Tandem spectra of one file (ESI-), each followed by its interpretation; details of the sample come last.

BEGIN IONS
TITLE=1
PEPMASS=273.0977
59.014 100 C2H3O2-
87.009 56 C3H3O3- (loss of C9H14O4)
169.088 31 C9H13O3- (loss of C3H4O4)
213.079 49
222.870 33
256.959 26
END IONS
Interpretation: Composition C12H17O7-; not identified further. This scan alone may not settle the call. The spectrum may be mixed. It comes off at 20.8 min. Collision energy 30.

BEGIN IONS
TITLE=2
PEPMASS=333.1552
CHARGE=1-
59.014 100 C2H3O2-
87.009 30 C3H3O3-
137.062 29
177.810 32
178.871 29
249.129 32
333.151 32
END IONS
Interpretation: Tentative composition C15H25O8-. It comes off at 20.8 min. Collision energy 30.

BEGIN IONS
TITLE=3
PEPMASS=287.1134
59.014 100 C2H3O2-
87.009 2
185.963 5
203.973 11
227.973 16
228.981 3
END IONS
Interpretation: Tentative composition C13H19O7-. The spectrum may be mixed. It comes off at 20.8 min. Collision energy 30.

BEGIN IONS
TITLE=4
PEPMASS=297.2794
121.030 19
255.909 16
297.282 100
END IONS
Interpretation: Composition C19H37O2-; not identified further. This scan alone may not settle the call. The spectrum may be mixed. It comes off at 20.8 min. Collision energy 30.

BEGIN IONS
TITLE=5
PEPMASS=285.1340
59.014 100 C2H3O2-
110.095 20
121.029 35 C7H5O2- (loss of C7H16O4)
122.139 18
142.830 17
203.915 19
225.979 20
END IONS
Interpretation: Tentative composition C14H21O6-. The spectrum may be mixed. It comes off at 20.8 min. Collision energy 30.

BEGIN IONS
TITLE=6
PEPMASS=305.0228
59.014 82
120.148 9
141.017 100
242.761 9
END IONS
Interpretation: Probably not a sample metabolite as such: salt cluster ion, C8H12O8Na3-. The spectrum may be mixed. It comes off at 20.8 min. Collision energy 30.

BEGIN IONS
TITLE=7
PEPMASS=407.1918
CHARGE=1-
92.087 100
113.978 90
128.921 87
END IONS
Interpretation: Tentative composition C18H31O10-. Another ion of the same compound would help confirm this. Some main peaks are unassigned, so the spectrum may be mixed. It comes off at 20.8 min. Collision energy 30.

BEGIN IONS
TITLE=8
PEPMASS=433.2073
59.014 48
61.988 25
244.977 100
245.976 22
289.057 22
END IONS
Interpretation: Tentative composition C20H33O10-. This scan alone may not settle the call. Some main peaks are unassigned, so the spectrum may be mixed. The spectrum may be mixed. It comes off at 20.8 min. Collision energy 30.

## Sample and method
Sample origin: Caenorhabditis elegans
Acquired on: Thermo Orbitrap ID-X Tribrid
Preparation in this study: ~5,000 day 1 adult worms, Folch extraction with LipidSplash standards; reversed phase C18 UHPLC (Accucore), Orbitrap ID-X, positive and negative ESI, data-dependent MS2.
Sample: medium: NGM plates with OP50, 51 mM NaCl; time: day 1 adult; method: negative mode lipidomics, C18; genotype: osm-8(dr170) mutant; material: whole worms (day 1 adults)
Project: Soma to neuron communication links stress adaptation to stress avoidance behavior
